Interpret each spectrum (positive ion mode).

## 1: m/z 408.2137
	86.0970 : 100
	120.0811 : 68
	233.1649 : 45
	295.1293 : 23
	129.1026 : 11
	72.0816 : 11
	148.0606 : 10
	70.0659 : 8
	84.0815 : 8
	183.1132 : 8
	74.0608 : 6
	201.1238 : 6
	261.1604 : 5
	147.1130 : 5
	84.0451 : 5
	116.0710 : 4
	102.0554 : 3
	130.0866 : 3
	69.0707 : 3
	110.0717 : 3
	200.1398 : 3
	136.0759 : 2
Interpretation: Tentatively Leu-Phe-Glu, CC(C)CC(N)C(=O)NC(Cc1ccccc1)C(=O)NC(CCC(=O)O)C(=O)O or a related isomer (C20H29N3O6, [M+H]+). Likely class: Polypeptides. Eluted at 8.7 min.
Ranked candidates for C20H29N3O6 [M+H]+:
- 0.17 Ile-Phe-Glu, CCC(C)C(N)C(=O)NC(Cc1ccccc1)C(=O)NC(CCC(=O)O)C(=O)O
- 0.12 Leu-Phe-Glu, CC(C)CC(N)C(=O)NC(Cc1ccccc1)C(=O)NC(CCC(=O)O)C(=O)O
- 0.71 other
Peak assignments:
- 295.1293 C14H19N2O5+
- 261.1604 C15H21N2O2+
- 233.1649 C14H21N2O+
- 201.1238 C9H17N2O3+
- 183.1132 C9H15N2O2+
- 148.0606 C5H10NO4+
- 147.1130 C6H15N2O2+
- 129.1026 C6H13N2O+
- 120.0811 C8H10N+
- 86.0970 C5H12N+
- 84.0815 C5H10N+
- 84.0451 C4H6NO+
- 74.0608 C3H8NO+
- 72.0816 C4H10N+
- 70.0659 C4H8N+

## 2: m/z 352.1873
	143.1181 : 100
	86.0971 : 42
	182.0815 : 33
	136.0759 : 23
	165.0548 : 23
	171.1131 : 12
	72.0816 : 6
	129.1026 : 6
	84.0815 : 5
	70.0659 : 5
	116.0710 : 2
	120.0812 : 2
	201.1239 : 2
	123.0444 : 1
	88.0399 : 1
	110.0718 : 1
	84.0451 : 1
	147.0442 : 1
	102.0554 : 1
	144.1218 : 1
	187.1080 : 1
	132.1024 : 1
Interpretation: Tentatively Gly-Ile-Tyr, CCC(C)C(NC(=O)CN)C(=O)NC(Cc1ccc(O)cc1)C(=O)O or a related isomer (C17H25N3O5, [M+H]+). Eluted at 8.6 min.
Ranked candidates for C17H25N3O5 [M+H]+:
- 0.20 Gly-Leu-Tyr, CC(C)CC(NC(=O)CN)C(=O)NC(Cc1ccc(O)cc1)C(=O)O
- 0.12 Gly-Ile-Tyr, CCC(C)C(NC(=O)CN)C(=O)NC(Cc1ccc(O)cc1)C(=O)O
- 0.68 other
Peak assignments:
- 182.0815 C9H12NO3+
- 171.1131 C8H15N2O2+
- 165.0548 C9H9O3+
- 143.1181 C7H15N2O+
- 136.0759 C8H10NO+
- 129.1026 C6H13N2O+
- 86.0971 C5H12N+
- 84.0815 C5H10N+
- 72.0816 C4H10N+
- 70.0659 C4H8N+

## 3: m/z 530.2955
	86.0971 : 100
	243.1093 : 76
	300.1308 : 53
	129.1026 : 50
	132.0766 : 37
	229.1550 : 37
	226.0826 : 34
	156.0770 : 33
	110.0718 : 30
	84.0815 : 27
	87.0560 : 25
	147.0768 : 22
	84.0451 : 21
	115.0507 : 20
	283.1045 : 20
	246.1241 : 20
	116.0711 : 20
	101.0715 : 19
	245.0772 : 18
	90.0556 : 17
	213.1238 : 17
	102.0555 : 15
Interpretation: Fragments with one fitting formula: 156.0770 C6H10N3O2+, 147.0768 C5H11N2O3+, 116.0711 C5H10NO2+, 115.0507 C4H7N2O2+, 102.0555 C4H8NO2+, 101.0715 C4H9N2O+, 90.0556 C3H8NO2+, 87.0560 C3H7N2O+, 86.0971 C5H12N+, 84.0815 C5H10N+, 84.0451 C4H6NO+. Possible markers: 86.0971 (leucine or isoleucine immonium), 84.0815 (lysine or pipecolate immonium), 84.0451 (glutamate or glutamine fragment). No formula scored well. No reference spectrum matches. Eluted at 8.5 min.

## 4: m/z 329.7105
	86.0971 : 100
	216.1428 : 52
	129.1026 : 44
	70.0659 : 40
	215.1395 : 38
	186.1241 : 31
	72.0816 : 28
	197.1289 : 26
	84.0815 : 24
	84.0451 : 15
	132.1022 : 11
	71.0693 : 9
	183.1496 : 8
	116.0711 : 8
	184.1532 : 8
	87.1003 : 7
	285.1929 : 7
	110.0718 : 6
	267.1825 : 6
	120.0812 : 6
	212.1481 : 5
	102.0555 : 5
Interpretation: Fragments with one fitting formula: 120.0812 C8H10N+, 116.0711 C5H10NO2+, 102.0555 C4H8NO2+, 86.0971 C5H12N+, 84.0815 C5H10N+, 84.0451 C4H6NO+, 72.0816 C4H10N+, 70.0659 C4H8N+. Possible markers: 86.0971 (leucine or isoleucine immonium), 84.0815 (lysine or pipecolate immonium), 84.0451 (glutamate or glutamine fragment). No formula scored well. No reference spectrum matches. Eluted at 8.7 min.

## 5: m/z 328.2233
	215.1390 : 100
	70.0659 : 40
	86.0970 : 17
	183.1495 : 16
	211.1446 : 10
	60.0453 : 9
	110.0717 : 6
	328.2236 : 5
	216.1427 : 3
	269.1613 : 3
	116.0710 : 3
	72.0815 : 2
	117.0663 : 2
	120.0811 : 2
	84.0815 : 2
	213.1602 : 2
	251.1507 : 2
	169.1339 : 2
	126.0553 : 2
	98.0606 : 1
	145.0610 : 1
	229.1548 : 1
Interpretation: Tentatively CCC(C)C(NC(=O)C1CCCN1C(=O)C(N)C(C)C)C(=O)O or a related isomer (C16H29N3O4, [M+H]+). Eluted at 8.7 min.
Ranked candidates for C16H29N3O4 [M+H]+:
- 0.28 Ile-Pro-Val, CCC(C)C(N)C(=O)N1CCCC1C(=O)NC(C(=O)O)C(C)C
- 0.10 Leu-Pro-Val, CC(C)CC(N)C(=O)N1CCCC1C(=O)NC(C(=O)O)C(C)C
- 0.03 CCC(C)C(NC(=O)C1CCCN1C(=O)C(N)C(C)C)C(=O)O
- 0.59 other
Peak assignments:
- 328.2236 C16H30N3O4+ precursor
- 215.1390 C10H19N2O3+
- 211.1446 C11H19N2O2+
- 183.1495 C10H19N2O+
- 110.0717 C5H8N3+
- 86.0970 C5H12N+
- 70.0659 C4H8N+
- 60.0453 C2H6NO+

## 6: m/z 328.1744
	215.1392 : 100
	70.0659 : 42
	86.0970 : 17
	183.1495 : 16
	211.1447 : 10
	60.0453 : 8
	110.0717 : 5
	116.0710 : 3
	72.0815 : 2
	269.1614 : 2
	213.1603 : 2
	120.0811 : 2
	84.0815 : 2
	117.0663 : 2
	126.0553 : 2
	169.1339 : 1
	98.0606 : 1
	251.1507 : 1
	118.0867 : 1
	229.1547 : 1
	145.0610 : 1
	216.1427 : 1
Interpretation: Fragments with one fitting formula: 86.0970 C5H12N+, 70.0659 C4H8N+, 60.0453 C2H6NO+. Possible markers: 86.0970 (leucine or isoleucine immonium), 70.0659 (proline immonium). No formula scored well. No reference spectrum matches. Eluted at 8.7 min.

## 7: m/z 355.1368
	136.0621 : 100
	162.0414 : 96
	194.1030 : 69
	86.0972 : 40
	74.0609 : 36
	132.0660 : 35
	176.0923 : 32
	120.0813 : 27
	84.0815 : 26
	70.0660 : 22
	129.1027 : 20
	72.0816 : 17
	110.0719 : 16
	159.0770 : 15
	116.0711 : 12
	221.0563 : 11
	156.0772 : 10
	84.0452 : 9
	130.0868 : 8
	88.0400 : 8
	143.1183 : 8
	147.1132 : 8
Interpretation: Likely formula C13H18N6O6 ([M+H]+, ion C13H19N6O6+). Eluted at 8.7 min.
Peak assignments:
- 221.0563 C10H9N2O4+
- 194.1030 C7H16NO5+
- 176.0923 C7H14NO4+
- 159.0770 C6H11N2O3+
- 156.0772 C6H10N3O2+
- 147.1132 C6H15N2O2+
- 143.1183 C7H15N2O+
- 136.0621 C5H6N5+
- 132.0660 C5H10NO3+
- 130.0868 C6H12NO2+
- 129.1027 C6H13N2O+
- 120.0813 C8H10N+
- 116.0711 C5H10NO2+
- 110.0719 C5H8N3+
- 88.0400 C3H6NO2+
- 86.0972 C5H12N+
- 84.0815 C5H10N+
- 84.0452 C4H6NO+
- 74.0609 C3H8NO+
- 72.0816 C4H10N+
- 70.0660 C4H8N+

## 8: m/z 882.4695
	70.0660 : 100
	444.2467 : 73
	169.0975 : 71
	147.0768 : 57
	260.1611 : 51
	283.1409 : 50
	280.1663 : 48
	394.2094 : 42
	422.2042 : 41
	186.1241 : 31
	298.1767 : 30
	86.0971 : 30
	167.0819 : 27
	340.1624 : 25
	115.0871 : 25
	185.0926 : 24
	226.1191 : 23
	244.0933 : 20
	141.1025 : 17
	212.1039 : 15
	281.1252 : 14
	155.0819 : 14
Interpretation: Tentative composition C38H64N11O13+. Eluted at 8.7 min.
Peak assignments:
- 280.1663 C14H22N3O3+
- 260.1611 C11H22N3O4+
- 244.0933 C9H14N3O5+
- 226.1191 C10H16N3O3+
- 212.1039 C9H14N3O3+
- 186.1241 C8H16N3O2+
- 185.0926 C8H13N2O3+
- 169.0975 C8H13N2O2+
- 167.0819 C8H11N2O2+
- 155.0819 C7H11N2O2+
- 147.0768 C5H11N2O3+
- 141.1025 C7H13N2O+
- 115.0871 C5H11N2O+
- 86.0971 C5H12N+
- 70.0660 C4H8N+

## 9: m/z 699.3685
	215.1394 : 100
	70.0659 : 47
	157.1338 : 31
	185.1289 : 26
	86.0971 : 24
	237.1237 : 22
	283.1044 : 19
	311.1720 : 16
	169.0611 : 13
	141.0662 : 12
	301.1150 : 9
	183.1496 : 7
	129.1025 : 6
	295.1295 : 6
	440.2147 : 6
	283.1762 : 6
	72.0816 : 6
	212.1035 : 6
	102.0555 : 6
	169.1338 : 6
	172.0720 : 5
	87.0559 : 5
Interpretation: Likely formula C30H50N8O11 ([M+H]+, ion C30H51N8O11+). This scan alone may not settle the call. Eluted at 8.7 min.
Peak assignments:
- 295.1295 C14H19N2O5+
- 237.1237 C12H17N2O3+
- 215.1394 C10H19N2O3+
- 212.1035 C9H14N3O3+
- 185.1289 C9H17N2O2+
- 183.1496 C10H19N2O+
- 172.0720 C6H10N3O3+
- 169.1338 C9H17N2O+
- 169.0611 C7H9N2O3+
- 157.1338 C8H17N2O+
- 141.0662 C6H9N2O2+
- 129.1025 C6H13N2O+
- 102.0555 C4H8NO2+
- 87.0559 C3H7N2O+
- 86.0971 C5H12N+
- 72.0816 C4H10N+
- 70.0659 C4H8N+

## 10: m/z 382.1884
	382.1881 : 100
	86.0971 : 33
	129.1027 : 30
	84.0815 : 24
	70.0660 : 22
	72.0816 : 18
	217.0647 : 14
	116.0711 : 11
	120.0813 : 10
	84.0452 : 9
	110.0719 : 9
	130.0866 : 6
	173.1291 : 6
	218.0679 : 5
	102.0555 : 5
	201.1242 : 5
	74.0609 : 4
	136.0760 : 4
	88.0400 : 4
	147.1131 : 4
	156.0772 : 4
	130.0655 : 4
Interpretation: Fragments with one fitting formula: 156.0772 C6H10N3O2+, 147.1131 C6H15N2O2+, 130.0655 C9H8N+, 120.0813 C8H10N+, 116.0711 C5H10NO2+, 102.0555 C4H8NO2+, 88.0400 C3H6NO2+, 86.0971 C5H12N+, 84.0815 C5H10N+, 84.0452 C4H6NO+, 74.0609 C3H8NO+, 72.0816 C4H10N+, 70.0660 C4H8N+. Possible markers: 120.0813 (phenylalanine immonium), 86.0971 (leucine or isoleucine immonium), 84.0815 (lysine or pipecolate immonium). Tentative formulas, best first: C20H24N5O3+ 0.21. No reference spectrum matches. Eluted at 8.6 min.

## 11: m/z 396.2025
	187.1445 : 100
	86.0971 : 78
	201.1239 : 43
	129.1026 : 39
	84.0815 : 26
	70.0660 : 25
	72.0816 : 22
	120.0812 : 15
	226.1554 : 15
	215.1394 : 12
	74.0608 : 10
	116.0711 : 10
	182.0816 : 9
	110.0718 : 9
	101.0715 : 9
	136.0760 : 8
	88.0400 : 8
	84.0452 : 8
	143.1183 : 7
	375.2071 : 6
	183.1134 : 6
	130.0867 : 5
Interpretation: Fragments with one fitting formula: 120.0812 C8H10N+, 116.0711 C5H10NO2+, 101.0715 C4H9N2O+, 88.0400 C3H6NO2+, 86.0971 C5H12N+, 84.0815 C5H10N+, 84.0452 C4H6NO+, 74.0608 C3H8NO+, 72.0816 C4H10N+, 70.0660 C4H8N+. Possible markers: 86.0971 (leucine or isoleucine immonium), 84.0815 (lysine or pipecolate immonium), 70.0660 (proline immonium). No formula scored well. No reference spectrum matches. Eluted at 8.6 min.

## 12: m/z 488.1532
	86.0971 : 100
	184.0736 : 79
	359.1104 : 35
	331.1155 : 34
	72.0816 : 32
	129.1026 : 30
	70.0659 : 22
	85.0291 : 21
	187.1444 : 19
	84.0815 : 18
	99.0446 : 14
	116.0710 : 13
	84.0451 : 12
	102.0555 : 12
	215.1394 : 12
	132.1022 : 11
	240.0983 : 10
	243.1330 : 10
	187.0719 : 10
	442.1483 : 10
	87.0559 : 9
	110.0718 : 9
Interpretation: Mass differences fit C5H7NO3 to 359.1104. Fragments with one fitting formula: 116.0710 C5H10NO2+, 102.0555 C4H8NO2+, 87.0559 C3H7N2O+, 86.0971 C5H12N+, 85.0291 C4H5O2+, 84.0815 C5H10N+, 84.0451 C4H6NO+, 72.0816 C4H10N+, 70.0659 C4H8N+. Possible markers: 84.0815 (lysine or pipecolate immonium), 70.0659 (proline immonium). Tentative formulas, best first: C19H26N3O12+ 0.41. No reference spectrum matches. Eluted at 8.6 min.

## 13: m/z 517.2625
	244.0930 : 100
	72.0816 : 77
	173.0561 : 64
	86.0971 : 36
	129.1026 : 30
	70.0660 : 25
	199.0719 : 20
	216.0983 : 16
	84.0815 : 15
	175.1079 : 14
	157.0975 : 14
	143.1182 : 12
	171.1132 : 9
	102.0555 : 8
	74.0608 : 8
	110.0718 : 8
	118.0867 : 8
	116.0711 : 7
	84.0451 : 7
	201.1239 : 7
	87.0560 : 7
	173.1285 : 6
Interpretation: Likely formula C21H36N6O9 ([M+H]+, ion C21H37N6O9+). Eluted at 8.6 min.
Peak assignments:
- 244.0930 C9H14N3O5+
- 216.0983 C8H14N3O4+
- 201.1239 C9H17N2O3+
- 199.0719 C8H11N2O4+
- 175.1079 C7H15N2O3+
- 173.1285 C8H17N2O2+
- 173.0561 C6H9N2O4+
- 171.1132 C8H15N2O2+
- 157.0975 C7H13N2O2+
- 143.1182 C7H15N2O+
- 129.1026 C6H13N2O+
- 118.0867 C5H12NO2+
- 116.0711 C5H10NO2+
- 110.0718 C5H8N3+
- 102.0555 C4H8NO2+
- 87.0560 C3H7N2O+
- 86.0971 C5H12N+
- 84.0815 C5H10N+
- 84.0451 C4H6NO+
- 74.0608 C3H8NO+
- 72.0816 C4H10N+
- 70.0660 C4H8N+

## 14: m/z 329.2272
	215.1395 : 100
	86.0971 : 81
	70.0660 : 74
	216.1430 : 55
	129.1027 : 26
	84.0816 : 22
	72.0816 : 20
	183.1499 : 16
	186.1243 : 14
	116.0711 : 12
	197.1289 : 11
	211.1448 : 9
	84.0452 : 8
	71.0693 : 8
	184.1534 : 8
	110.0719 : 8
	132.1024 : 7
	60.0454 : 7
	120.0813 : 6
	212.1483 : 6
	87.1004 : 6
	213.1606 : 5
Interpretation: Fragments with one fitting formula: 120.0813 C8H10N+, 116.0711 C5H10NO2+, 86.0971 C5H12N+, 84.0816 C5H10N+, 84.0452 C4H6NO+, 72.0816 C4H10N+, 70.0660 C4H8N+, 60.0454 C2H6NO+. Possible markers: 86.0971 (leucine or isoleucine immonium), 84.0816 (lysine or pipecolate immonium), 70.0660 (proline immonium). No formula scored well. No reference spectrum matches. Eluted at 8.7 min.

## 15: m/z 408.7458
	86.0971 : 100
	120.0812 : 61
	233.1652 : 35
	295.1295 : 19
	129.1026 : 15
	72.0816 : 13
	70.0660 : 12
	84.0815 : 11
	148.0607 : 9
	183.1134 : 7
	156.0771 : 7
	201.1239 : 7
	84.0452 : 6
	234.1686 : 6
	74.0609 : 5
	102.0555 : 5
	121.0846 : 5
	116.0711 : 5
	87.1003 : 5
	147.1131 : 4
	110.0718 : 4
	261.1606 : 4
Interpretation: Fragments with one fitting formula: 156.0771 C6H10N3O2+, 120.0812 C8H10N+, 86.0971 C5H12N+, 84.0815 C5H10N+, 84.0452 C4H6NO+, 74.0609 C3H8NO+, 72.0816 C4H10N+, 70.0660 C4H8N+. Possible markers: 120.0812 (phenylalanine immonium), 86.0971 (leucine or isoleucine immonium). No formula scored well. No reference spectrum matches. Eluted at 8.7 min.

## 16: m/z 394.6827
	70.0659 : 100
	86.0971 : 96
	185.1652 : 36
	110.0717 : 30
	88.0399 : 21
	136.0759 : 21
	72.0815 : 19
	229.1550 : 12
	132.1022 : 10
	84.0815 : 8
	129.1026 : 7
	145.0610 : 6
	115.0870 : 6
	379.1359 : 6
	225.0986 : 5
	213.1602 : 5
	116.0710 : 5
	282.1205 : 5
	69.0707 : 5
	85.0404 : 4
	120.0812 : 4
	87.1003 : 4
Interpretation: Fragments with one fitting formula: 145.0610 C5H9N2O3+, 115.0870 C5H11N2O+, 88.0399 C3H6NO2+, 86.0971 C5H12N+, 84.0815 C5H10N+, 72.0815 C4H10N+, 70.0659 C4H8N+. Possible markers: 86.0971 (leucine or isoleucine immonium), 70.0659 (proline immonium). No formula scored well. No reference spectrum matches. Eluted at 8.7 min.

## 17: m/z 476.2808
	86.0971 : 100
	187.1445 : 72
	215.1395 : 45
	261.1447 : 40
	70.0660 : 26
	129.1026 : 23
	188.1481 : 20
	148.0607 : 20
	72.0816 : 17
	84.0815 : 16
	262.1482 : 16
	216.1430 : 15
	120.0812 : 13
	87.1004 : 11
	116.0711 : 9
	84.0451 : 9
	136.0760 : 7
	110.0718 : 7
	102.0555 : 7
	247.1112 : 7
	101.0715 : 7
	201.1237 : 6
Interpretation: Fragments with one fitting formula: 120.0812 C8H10N+, 116.0711 C5H10NO2+, 102.0555 C4H8NO2+, 101.0715 C4H9N2O+, 86.0971 C5H12N+, 84.0815 C5H10N+, 84.0451 C4H6NO+, 72.0816 C4H10N+, 70.0660 C4H8N+. Possible markers: 86.0971 (leucine or isoleucine immonium), 84.0815 (lysine or pipecolate immonium), 70.0660 (proline immonium). No formula scored well. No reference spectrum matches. Eluted at 8.6 min.

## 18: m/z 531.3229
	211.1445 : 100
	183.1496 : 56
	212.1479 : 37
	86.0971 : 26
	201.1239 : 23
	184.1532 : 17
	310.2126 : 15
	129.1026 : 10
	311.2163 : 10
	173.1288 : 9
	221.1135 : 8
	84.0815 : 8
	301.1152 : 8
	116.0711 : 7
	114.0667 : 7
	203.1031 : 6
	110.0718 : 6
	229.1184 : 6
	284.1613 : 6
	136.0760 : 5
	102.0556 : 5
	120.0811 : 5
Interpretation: Likely formula C24H43N5O8 ([M+H]+, ion C24H44N5O8+). The selected precursor is its M+1 isotope peak. Eluted at 8.6 min.

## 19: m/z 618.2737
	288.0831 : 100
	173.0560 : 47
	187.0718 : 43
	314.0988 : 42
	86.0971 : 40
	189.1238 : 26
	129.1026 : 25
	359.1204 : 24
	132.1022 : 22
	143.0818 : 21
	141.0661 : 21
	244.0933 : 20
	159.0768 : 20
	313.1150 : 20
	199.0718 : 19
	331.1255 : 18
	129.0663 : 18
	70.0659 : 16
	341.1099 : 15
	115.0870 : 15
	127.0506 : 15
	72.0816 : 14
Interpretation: Fragments with one fitting formula: 173.0560 C6H9N2O4+, 159.0768 C6H11N2O3+, 143.0818 C6H11N2O2+, 141.0661 C6H9N2O2+, 129.0663 C5H9N2O2+, 127.0506 C5H7N2O2+, 115.0870 C5H11N2O+, 86.0971 C5H12N+, 72.0816 C4H10N+, 70.0659 C4H8N+. Possible markers: 86.0971 (leucine or isoleucine immonium), 70.0659 (proline immonium). No formula scored well. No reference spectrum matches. Eluted at 8.6 min.

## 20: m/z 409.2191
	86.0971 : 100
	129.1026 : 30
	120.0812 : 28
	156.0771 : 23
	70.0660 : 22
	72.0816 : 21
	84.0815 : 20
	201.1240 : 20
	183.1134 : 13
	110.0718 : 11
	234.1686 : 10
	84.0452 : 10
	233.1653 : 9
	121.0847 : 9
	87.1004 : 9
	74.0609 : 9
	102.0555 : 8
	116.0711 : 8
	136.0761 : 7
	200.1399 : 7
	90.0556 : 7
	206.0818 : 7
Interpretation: Fragments with one fitting formula: 156.0771 C6H10N3O2+, 120.0812 C8H10N+, 116.0711 C5H10NO2+, 102.0555 C4H8NO2+, 90.0556 C3H8NO2+, 86.0971 C5H12N+, 84.0815 C5H10N+, 84.0452 C4H6NO+, 74.0609 C3H8NO+, 72.0816 C4H10N+, 70.0660 C4H8N+. Possible markers: 120.0812 (phenylalanine immonium), 86.0971 (leucine or isoleucine immonium), 84.0815 (lysine or pipecolate immonium). No formula scored well. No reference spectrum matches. Eluted at 8.7 min.

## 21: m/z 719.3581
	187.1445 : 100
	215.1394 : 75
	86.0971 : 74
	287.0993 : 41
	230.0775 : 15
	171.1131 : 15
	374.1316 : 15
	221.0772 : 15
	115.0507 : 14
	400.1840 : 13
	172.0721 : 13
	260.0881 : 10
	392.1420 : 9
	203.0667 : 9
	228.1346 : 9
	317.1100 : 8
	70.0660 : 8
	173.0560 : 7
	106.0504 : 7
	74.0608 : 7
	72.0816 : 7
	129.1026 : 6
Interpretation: Fragments with one fitting formula: 173.0560 C6H9N2O4+, 172.0721 C6H10N3O3+, 115.0507 C4H7N2O2+, 106.0504 C3H8NO3+, 86.0971 C5H12N+, 74.0608 C3H8NO+, 72.0816 C4H10N+, 70.0660 C4H8N+. Possible markers: 86.0971 (leucine or isoleucine immonium). No formula scored well. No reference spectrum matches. Eluted at 8.6 min.

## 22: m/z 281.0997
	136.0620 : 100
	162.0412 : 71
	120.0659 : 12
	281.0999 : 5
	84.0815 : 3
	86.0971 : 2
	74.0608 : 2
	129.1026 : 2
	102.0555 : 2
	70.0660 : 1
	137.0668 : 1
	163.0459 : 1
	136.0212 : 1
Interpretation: [M+H]+ of C10H12N6O4; best candidate, uncertain: 3-hydroxy-2-(7H-purin-6-ylcarbamoylamino)butanoic acid, CC(O)C(NC(=O)Nc1ncnc2nc[nH]c12)C(=O)O. Eluted at 8.6 min.
Ranked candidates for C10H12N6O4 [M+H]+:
- 0.66 3-hydroxy-2-(7H-purin-6-ylcarbamoylamino)butanoic acid, CC(O)C(NC(=O)Nc1ncnc2nc[nH]c12)C(=O)O
- 0.34 other
Peak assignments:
- 281.0999 C10H13N6O4+ precursor
- 162.0412 C6H4N5O+
- 120.0659 C4H10NO3+

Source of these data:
Organism: Mus musculus
Mass spectrometer: Q-Exactive
Study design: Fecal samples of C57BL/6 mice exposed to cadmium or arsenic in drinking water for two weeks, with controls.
Sample metadata: time: 2 weeks exposure; medium: drinking water; material: feces; strain: C57BL/6; method: nanoLC Q-Exactive positive DDA
Project: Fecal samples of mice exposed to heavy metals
